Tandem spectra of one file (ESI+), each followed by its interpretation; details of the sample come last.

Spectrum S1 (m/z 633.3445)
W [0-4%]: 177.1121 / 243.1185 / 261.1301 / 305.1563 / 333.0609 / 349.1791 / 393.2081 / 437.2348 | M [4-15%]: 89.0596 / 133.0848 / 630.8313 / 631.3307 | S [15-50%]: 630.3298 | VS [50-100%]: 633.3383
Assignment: By mass alone: 89.0596 C4H9O2+. Possible markers: 89.0596 (polyethylene glycol unit). Formula: undetermined. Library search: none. Retention 4.4 min.

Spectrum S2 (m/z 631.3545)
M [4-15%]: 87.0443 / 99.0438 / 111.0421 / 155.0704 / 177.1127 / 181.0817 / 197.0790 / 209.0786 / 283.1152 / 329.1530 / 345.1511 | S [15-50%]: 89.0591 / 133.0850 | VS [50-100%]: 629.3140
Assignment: Tentative composition C28H55O15+. A better scan would help confirm this. Retention 3.9 min.

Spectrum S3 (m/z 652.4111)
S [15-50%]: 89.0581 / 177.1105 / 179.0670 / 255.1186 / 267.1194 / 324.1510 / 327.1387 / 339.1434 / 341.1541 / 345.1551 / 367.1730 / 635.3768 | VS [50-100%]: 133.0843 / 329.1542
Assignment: Peaks explained: 329.1542 C23H21O2+, 133.0843 C6H13O3+. Tentative composition C28H62NO15+. Retention 4.0 min.

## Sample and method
Source given for the study: Homo sapiens
Acquired on: maXis
Run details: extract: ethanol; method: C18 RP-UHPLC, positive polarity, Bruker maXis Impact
Dataset: CIAO C18-LC-MS/MS Positive Polarity
